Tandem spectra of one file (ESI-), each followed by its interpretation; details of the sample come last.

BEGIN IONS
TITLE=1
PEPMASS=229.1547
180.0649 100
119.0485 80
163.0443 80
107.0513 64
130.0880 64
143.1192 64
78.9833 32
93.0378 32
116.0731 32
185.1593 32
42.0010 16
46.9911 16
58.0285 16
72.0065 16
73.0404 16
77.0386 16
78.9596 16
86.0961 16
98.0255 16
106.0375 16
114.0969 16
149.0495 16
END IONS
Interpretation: Fragments with one fitting formula: 116.0731 C5H10NO2-, 98.0255 C4H4NO2-, 86.0961 C5H12N-, 73.0404 C2H5N2O-, 58.0285 C2H4NO-. No formula scored well. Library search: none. Eluted at 3.7 min.

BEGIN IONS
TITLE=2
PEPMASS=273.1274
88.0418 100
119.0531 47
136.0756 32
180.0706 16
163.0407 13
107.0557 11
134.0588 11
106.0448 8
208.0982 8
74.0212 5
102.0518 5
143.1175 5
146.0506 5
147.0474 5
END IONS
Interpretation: Fragments with one fitting formula: 88.0418 C3H6NO2-. Formula candidates: C12H21N2O3S-, score 0.25. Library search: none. Eluted at 3.7 min.

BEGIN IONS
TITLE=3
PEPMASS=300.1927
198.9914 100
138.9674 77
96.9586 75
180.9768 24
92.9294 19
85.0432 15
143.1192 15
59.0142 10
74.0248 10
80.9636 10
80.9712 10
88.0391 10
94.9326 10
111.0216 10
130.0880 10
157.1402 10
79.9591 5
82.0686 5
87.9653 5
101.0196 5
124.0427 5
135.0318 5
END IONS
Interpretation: Fragments with one fitting formula: 88.0391 C3H6NO2-, 74.0248 C2H4NO2-, 59.0142 C2H3O2-. No formula scored well. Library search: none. Eluted at 3.7 min.

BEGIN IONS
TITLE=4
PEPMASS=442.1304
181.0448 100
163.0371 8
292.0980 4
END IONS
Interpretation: Formula candidates: C18H24N3O8S-, score 0.15. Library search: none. Eluted at 3.7 min.

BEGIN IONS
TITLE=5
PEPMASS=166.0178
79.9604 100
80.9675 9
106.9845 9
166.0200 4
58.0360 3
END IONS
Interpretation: Reads as inorganic or metal-containing ion. (p = 0.80). Eluted at 3.7 min.

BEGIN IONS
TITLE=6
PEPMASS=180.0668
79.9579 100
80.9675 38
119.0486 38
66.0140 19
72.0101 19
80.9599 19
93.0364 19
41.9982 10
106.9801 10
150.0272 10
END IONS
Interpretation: Composition C9H10NO3-; not identified further. Possibly formed in the source. Much of the strong signal is not assigned to this ion. Eluted at 3.7 min.

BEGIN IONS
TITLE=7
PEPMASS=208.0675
79.9579 100
208.0638 26 precursor
80.9662 9 HO3S- loss of C7H13NO
74.0273 3
END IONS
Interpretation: Tentatively 3[N-Morpholino]propane sulfonic acid, O=S(=O)(O)CCCN1CCOCC1 or a related isomer (C7H15NO4S, [M-H]-). (p = 0.67). Eluted at 3.7 min.
Structure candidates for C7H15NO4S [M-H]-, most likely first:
- 3[N-Morpholino]propane sulfonic acid, O=S(=O)(O)CCCN1CCOCC1 (0.34)
- something else (0.66)

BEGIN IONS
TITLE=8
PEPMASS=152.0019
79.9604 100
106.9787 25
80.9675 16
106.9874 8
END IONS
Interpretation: Best ion formula, uncertain: C3H6NO4S-. A better scan would help confirm this. Much of the strong signal is not assigned to this ion. Eluted at 3.7 min.

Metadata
Sample origin: Homo sapiens
Instrument: ABI Sciex 6600 TripleTOF
Study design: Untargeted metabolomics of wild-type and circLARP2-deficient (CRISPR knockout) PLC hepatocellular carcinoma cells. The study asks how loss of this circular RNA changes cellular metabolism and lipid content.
Genotype: circLARP2 knockout
Strain: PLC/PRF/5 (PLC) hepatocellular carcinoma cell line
Material: Cultured cells
This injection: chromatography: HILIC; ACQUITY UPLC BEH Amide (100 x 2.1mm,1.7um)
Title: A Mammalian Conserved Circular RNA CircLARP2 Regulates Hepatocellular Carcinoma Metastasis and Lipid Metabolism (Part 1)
